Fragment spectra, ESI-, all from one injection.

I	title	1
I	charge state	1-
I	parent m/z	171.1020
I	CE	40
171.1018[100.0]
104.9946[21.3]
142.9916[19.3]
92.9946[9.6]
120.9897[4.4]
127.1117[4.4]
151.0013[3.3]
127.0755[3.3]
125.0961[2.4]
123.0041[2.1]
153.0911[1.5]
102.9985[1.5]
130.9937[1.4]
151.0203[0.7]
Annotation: Tentative composition C9H15O3-. May be an in-source fragment. It comes off at 5.9 min.

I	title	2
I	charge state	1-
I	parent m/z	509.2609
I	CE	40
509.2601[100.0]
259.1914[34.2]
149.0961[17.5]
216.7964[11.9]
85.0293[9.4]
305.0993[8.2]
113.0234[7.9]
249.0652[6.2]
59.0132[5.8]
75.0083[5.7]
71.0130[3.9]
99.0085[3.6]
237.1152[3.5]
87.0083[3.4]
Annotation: Not annotated. It comes off at 5.8 min.

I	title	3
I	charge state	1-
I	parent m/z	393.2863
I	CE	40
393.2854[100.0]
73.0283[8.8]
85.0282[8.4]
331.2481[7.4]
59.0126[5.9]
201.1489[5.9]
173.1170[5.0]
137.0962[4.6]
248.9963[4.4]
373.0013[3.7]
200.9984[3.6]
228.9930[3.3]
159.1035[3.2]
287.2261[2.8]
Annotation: Unknown. The spectrum may be mixed. It comes off at 5.8 min.

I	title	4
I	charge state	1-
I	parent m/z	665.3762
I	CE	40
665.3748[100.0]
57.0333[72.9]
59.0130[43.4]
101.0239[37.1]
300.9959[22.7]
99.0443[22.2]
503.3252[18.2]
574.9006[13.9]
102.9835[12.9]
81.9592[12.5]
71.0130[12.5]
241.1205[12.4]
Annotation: Unassigned. It comes off at 5.9 min.

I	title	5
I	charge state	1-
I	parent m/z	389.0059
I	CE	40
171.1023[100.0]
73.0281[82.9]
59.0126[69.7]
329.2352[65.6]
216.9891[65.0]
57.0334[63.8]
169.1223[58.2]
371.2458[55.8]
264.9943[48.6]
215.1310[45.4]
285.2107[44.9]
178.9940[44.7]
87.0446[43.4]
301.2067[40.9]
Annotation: No annotation. The spectrum may be mixed. It comes off at 5.9 min.

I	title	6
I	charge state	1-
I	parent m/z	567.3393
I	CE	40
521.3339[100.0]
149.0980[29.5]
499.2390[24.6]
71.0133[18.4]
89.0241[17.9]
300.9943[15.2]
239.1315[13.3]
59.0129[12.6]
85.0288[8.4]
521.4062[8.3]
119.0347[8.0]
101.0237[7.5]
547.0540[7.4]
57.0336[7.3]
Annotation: Tentative composition C27H51O12-. It comes off at 5.8 min.

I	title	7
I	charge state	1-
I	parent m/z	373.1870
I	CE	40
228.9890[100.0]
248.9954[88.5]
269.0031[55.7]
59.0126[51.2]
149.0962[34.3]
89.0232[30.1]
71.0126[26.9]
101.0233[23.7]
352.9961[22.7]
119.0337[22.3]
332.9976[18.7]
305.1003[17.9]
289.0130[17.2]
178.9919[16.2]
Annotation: Tentative composition C18H29O8-. The spectrum may be mixed. It comes off at 5.9 min.

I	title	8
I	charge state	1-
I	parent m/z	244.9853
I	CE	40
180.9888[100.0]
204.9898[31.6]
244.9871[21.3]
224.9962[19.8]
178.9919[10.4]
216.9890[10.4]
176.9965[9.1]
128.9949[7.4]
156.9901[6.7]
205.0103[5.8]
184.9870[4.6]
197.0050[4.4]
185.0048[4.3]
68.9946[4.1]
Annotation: Losses from the precursor: CO to 216.9890. Ranked ion formulas (unconfirmed): C8H6O7P- (score 0.11, explains 45%). It comes off at 5.8 min.

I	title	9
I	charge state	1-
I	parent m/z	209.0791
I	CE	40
209.0791[100.0] C9H14NaO4- (precursor)
141.0911[27.0] C8H13O2- loss of CHNaO2
181.0839[11.5] C8H14NaO3- loss of CO
188.9966[7.5]
92.9946[6.1] C3H2NaO2- loss of C6H12O2
142.9917[6.0]
140.9948[4.8]
180.9892[4.3]
161.0013[3.4]
183.0997[2.6]
168.9902[2.3]
195.0631[1.6] C8H12NaO4- loss of CH2
59.0126[1.5] C2H3O2- acetate or sugar cross-ring ion
111.0051[1.4] C3H4NaO3- loss of C6H10O
Annotation: Likely Azelaic acid, O=C(O)CCCCCCCC(=O)O (C9H16O4, [M+Na-2H]-). Another ion of the same compound would help confirm this. It comes off at 5.8 min.

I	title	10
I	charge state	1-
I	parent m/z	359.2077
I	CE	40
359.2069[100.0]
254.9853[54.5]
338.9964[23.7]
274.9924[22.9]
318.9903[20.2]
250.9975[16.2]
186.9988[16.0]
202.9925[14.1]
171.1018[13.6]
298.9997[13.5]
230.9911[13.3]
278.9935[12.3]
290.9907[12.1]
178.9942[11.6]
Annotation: Tentative composition C18H31O7-. Some main peaks are unassigned, so the spectrum may be mixed. The spectrum may be mixed. It comes off at 5.9 min.

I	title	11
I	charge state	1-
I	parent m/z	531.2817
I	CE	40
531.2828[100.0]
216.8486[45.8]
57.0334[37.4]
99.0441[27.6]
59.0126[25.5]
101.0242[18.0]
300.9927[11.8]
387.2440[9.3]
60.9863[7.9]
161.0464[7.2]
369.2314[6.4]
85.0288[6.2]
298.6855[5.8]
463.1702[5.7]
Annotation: No confident match or formula. It comes off at 5.8 min.

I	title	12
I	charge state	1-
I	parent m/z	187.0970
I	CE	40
125.0960[100.0] C8H13O- loss of CH2O3
187.0968[86.6] C9H15O4- (precursor)
116.9946[27.5]
166.9918[24.8]
97.0647[8.7] C6H9O- loss of C3H6O3
169.0860[5.5] C9H13O3- loss of H2O
123.0805[4.8] C8H11O- loss of CH2O2 + H2O
143.1067[2.5]
57.0334[2.5]
92.9946[2.3]
68.9945[2.1]
125.1180[1.6]
147.0053[1.6]
Annotation: Likely Azelaic acid, O=C(O)CCCCCCCC(=O)O (C9H16O4, [M-H]-). Class: Fatty Acyls. It comes off at 5.8 min.
Possible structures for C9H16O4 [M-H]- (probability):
  Azelaic acid, O=C(O)CCCCCCCC(=O)O: 87%
  not listed: 13%

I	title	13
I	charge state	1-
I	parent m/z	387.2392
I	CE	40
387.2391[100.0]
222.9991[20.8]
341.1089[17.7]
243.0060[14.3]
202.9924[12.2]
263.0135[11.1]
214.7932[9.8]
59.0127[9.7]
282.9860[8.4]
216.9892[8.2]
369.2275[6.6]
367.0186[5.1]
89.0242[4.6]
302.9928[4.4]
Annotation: No annotation. The spectrum may be mixed. It comes off at 5.9 min.

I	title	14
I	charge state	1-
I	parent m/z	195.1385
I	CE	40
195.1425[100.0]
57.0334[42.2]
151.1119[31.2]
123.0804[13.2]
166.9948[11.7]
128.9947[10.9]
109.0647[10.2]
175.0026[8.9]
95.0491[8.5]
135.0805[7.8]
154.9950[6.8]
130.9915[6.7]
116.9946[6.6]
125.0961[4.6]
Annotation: No annotation. It comes off at 5.8 min.

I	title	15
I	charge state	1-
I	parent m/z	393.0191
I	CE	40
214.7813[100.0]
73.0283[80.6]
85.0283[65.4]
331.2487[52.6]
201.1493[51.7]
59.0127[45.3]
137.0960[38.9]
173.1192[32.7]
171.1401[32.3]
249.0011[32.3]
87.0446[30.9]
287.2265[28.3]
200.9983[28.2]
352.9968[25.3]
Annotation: No annotation. The spectrum may be mixed. It comes off at 5.9 min.

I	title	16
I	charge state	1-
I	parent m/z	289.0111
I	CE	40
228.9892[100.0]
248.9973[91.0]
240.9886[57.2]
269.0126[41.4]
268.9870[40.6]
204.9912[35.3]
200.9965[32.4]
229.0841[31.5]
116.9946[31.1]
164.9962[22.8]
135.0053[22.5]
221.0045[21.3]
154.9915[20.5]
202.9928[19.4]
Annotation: Losses from the precursor: C2H4O2 to 228.9892. The spectrum may be mixed. It comes off at 5.9 min.

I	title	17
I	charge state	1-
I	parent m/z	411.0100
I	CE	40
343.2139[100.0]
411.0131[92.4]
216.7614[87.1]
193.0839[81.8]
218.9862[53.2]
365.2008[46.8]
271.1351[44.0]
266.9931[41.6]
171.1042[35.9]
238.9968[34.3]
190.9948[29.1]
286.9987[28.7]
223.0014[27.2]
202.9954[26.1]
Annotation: No annotation. The spectrum may be mixed. It comes off at 5.8 min.

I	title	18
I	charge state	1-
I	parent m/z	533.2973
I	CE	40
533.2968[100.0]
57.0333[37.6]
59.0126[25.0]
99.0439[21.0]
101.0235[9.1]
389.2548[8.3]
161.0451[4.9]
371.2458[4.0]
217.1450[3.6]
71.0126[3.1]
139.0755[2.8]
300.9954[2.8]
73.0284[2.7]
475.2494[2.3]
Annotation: Ranked ion formulas (unconfirmed): C27H41N4O7- (score 0.12, explains 82%). It comes off at 5.8 min.

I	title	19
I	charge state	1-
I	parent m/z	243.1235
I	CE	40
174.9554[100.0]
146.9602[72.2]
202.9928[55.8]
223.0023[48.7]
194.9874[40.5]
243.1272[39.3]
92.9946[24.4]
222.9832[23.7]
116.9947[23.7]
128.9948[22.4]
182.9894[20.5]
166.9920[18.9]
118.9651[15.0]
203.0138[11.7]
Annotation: Tentative composition C12H19O5-. The spectrum may be mixed. It comes off at 5.9 min.

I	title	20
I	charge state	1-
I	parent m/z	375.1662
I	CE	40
239.1290[100.0]
195.1023[91.8] C11H15O3- loss of C6H12O6
151.1120[60.2] C10H15O-
307.1207[53.1]
195.1414[37.9]
57.0334[28.1] C3H5O-
59.0127[27.8] C2H3O2-
71.0127[18.9] C3H3O2-
73.0291[15.0] C3H5O2-
169.1228[14.3] C10H17O2-
89.0234[14.3] C3H5O3-
216.1370[13.9]
216.1637[11.6]
101.0244[11.2] C4H5O3-
Annotation: Likely formula C17H28O9 ([M-H]-, ion C17H27O9-). A better scan would help confirm this. The spectrum may be mixed. It comes off at 5.8 min.

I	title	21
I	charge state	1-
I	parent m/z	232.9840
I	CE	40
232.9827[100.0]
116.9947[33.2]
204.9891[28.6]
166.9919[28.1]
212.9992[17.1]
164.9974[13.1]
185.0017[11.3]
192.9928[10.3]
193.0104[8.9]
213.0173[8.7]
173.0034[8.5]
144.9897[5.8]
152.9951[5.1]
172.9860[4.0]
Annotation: Tentative composition C7F7O-. It comes off at 5.9 min.

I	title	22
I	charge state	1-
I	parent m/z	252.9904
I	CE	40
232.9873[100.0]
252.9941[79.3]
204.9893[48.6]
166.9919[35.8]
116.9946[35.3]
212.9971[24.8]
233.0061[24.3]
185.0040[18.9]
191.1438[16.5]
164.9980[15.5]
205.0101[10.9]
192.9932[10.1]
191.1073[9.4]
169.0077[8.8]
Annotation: Probably not a sample metabolite as such: copper adduct ion, CuC9H11O3Na-. The spectrum may be mixed. It comes off at 5.9 min.

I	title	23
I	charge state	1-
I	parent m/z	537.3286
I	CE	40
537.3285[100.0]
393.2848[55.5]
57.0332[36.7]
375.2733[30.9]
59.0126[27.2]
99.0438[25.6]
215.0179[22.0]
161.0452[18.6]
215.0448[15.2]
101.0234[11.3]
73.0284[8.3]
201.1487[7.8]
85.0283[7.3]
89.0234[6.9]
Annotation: Losses from the precursor: C6H10O5 to 375.2733. It comes off at 5.9 min.

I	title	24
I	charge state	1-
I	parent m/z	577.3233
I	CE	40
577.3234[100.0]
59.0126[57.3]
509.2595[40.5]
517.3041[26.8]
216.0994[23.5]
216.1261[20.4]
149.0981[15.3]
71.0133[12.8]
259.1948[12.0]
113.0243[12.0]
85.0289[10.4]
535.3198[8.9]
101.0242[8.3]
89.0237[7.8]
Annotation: Not annotated. It comes off at 5.8 min.

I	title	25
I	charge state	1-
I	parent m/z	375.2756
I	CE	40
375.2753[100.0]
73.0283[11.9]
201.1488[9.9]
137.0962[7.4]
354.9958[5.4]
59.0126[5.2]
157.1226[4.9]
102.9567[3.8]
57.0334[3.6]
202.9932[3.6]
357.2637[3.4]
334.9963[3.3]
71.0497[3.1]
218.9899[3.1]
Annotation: Unassigned. The spectrum may be mixed. It comes off at 5.9 min.

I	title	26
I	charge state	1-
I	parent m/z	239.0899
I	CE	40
195.1384[100.0]
57.0334[78.8] C3H5O- loss of C7H11NaO4
171.1018[49.3] C9H15O3- loss of CHNaO2
123.0804[28.5] C8H11O- loss of C2H5NaO4
151.1122[27.0]
190.9923[22.9]
218.9892[21.0]
178.9920[18.9]
109.0647[18.6] C7H9O- loss of C3H7NaO4
137.0961[15.0] C9H13O- loss of CH3NaO4
199.0013[13.7]
219.0086[11.5]
239.0932[9.9]
193.0840[8.7] C9H14NaO3- loss of CH2O2
Annotation: Tentative composition C10H16NaO5-. Another ion of the same compound would help confirm this. The spectrum may be mixed. It comes off at 5.9 min.

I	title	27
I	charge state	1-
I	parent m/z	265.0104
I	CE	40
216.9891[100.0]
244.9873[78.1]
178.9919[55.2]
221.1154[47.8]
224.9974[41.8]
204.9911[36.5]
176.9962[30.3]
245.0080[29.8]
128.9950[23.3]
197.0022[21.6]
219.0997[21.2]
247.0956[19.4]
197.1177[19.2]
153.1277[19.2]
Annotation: Tentative composition C8H4F7O2-. Another ion of the same compound would help confirm this. The spectrum may be mixed. It comes off at 5.8 min.

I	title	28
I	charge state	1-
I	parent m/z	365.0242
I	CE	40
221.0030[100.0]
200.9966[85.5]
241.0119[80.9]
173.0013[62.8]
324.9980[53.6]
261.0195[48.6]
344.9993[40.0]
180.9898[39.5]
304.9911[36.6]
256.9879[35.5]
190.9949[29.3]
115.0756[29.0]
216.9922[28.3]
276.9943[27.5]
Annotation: No annotation. The spectrum may be mixed. It comes off at 5.9 min.

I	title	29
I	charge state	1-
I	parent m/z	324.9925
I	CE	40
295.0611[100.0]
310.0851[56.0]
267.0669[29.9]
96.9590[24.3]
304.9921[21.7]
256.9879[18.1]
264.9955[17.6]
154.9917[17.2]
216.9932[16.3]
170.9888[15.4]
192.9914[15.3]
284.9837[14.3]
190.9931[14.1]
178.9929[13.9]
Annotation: Reads as metal adduct ion. The spectrum may be mixed. It comes off at 5.8 min.

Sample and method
Organism or sample type: Triticum aestivum
Acquired on: Thermo Q Exactive HF-X Orbitrap
Preparation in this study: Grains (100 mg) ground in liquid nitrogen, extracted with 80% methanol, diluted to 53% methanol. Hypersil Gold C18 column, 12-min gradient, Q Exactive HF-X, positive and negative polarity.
Sample: strain: Zhengmai 7698; method: negative polarity, C18; extract: 80% methanol; material: grain; cultivar: ZM7698
Dataset: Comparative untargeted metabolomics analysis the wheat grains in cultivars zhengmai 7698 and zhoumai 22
